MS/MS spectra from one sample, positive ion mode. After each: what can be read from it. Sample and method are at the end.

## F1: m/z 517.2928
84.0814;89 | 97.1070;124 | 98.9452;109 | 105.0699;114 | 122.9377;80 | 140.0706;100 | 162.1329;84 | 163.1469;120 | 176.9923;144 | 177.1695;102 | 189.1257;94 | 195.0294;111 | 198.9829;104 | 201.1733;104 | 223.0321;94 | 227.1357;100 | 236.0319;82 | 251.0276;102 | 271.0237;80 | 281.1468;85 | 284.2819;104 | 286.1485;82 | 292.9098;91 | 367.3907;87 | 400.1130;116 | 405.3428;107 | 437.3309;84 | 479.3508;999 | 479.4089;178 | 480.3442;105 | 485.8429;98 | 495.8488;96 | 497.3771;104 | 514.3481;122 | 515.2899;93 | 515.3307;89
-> Small ions: 105.0699 C8H9+, 84.0814 C5H10N+. RT 7.5 min.

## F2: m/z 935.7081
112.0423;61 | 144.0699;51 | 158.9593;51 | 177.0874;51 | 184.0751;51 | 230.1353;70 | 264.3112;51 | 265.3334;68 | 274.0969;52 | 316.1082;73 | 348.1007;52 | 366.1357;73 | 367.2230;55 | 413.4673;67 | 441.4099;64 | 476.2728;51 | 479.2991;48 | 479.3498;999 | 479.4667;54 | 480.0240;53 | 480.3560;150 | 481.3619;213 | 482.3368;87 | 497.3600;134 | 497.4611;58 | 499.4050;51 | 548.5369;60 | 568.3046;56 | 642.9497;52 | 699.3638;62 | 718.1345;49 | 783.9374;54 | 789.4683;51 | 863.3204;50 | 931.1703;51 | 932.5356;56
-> Best ion formula, uncertain: C60H96NaO6+. RT 7.6 min.
Annotated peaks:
367.2230: C22H32NaO3+
441.4099: C31H53O+

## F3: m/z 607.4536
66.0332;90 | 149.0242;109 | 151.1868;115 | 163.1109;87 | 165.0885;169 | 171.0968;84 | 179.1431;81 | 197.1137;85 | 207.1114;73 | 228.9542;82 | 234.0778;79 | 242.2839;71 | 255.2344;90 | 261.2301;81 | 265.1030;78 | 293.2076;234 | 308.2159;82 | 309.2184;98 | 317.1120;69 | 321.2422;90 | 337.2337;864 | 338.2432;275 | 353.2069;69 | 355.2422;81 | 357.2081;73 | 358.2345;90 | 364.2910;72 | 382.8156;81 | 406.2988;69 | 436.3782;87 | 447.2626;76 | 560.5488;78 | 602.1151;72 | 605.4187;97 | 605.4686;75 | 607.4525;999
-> Best ion formula, uncertain: C34H64NaO7+. RT 7.8 min.
Annotated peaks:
149.0242: C8H5O3+
163.1109: C11H15O+
165.0885: C8H14NaO2+
179.1431: C12H19O+
197.1137: C9H18NaO3+
265.1030: C12H18NaO5+
293.2076: C16H30NaO3+
321.2422: C20H33O3+
337.2337: C18H34NaO4+
607.4525: C34H64NaO7+ (precursor)

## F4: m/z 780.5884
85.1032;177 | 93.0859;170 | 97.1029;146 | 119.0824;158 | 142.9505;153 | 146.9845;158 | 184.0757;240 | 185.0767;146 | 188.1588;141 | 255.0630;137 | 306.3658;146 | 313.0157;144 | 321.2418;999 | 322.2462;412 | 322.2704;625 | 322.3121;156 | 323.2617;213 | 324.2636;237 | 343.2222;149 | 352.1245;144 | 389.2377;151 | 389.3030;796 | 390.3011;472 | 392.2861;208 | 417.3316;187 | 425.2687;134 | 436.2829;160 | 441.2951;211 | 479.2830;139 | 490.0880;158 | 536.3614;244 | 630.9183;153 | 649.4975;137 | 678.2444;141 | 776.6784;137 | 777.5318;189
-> Best ion formula, uncertain: C45H83NO7P+. RT 7.9 min.

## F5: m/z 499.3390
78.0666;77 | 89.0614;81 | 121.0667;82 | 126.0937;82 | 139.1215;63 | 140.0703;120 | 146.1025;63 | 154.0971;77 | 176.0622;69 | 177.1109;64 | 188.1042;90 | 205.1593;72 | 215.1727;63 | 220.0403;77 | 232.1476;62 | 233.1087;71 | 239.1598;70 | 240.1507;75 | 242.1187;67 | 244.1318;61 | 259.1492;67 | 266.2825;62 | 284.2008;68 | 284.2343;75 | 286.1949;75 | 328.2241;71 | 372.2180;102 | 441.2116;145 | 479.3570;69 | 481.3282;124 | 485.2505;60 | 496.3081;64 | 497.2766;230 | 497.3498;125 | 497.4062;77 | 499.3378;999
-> Neutral losses: H2O to 481.3282. Small ions: 154.0971 C7H12N3O+. RT 8.6 min.

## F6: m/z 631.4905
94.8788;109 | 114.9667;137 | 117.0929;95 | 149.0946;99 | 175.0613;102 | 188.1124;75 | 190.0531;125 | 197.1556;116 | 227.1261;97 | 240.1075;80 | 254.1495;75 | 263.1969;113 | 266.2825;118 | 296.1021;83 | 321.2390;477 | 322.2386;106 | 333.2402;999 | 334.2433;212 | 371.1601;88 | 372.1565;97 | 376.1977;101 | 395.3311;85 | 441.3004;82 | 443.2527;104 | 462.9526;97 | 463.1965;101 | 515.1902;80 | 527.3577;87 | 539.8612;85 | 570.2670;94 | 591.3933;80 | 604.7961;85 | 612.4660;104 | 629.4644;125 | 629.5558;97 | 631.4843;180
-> Best ion formula, uncertain: C37H68NaO6+. RT 10.0 min.
Annotated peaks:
149.0946: C8H14NaO+
227.1261: C10H20NaO4+
263.1969: C15H28NaO2+
321.2390: C18H34NaO3+
333.2402: C19H34NaO3+
631.4843: C37H68NaO6+ (precursor)

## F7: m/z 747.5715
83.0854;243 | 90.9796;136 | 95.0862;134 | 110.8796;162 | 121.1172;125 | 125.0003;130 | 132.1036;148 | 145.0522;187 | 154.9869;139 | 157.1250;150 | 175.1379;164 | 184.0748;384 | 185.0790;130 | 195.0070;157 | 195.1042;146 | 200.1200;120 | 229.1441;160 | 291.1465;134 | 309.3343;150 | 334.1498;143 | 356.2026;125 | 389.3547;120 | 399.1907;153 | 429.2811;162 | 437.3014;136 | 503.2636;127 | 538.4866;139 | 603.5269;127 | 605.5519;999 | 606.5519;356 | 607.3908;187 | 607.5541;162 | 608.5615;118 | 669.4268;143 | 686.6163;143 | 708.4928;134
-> Neutral losses: C2H8NO4P to 606.5519. Small ions: 95.0862 C7H11+, 83.0854 C6H11+. RT 11.0 min.

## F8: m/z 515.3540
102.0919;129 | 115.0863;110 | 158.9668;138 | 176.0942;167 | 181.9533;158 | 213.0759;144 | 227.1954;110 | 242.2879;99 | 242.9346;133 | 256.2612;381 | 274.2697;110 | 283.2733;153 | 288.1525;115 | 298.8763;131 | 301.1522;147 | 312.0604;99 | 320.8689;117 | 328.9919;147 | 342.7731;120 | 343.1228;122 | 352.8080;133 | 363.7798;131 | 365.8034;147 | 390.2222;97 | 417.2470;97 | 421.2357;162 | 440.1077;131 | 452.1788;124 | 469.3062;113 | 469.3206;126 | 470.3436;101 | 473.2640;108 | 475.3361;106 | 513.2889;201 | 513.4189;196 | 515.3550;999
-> Small ions: 115.0863 C5H11N2O+, 102.0919 C5H12NO+. RT 12.3 min.

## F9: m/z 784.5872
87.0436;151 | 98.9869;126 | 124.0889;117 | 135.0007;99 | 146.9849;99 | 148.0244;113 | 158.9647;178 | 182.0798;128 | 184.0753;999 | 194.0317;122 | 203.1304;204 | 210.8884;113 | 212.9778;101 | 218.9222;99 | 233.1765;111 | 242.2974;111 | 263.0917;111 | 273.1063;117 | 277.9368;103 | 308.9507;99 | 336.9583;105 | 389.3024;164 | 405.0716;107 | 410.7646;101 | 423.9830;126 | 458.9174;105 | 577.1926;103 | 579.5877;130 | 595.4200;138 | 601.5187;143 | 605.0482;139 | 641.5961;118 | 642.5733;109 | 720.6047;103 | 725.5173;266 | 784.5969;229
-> Neutral losses: C3H9N to 725.5173. Small ions: 87.0436 C4H7O2+. RT 12.8 min.

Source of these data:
Source: Mus musculus
Mass spectrometer: maXis
Preparation in this study: Tissue and swab extracts in ethanol-water (9:1) or methanol-water (1:1) with sulfa drug internal standards; reverse phase C18 LC-MS, ESI positive, maXis impact HD QTOF.
This injection: health: healthy; method: extraction ethanol-water (9:1); C18 positive ESI; sex: female; extract: ethanol-water (9:1); genotype: specific pathogen free
Study: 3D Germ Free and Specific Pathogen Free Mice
Keywords: mouse
MassIVE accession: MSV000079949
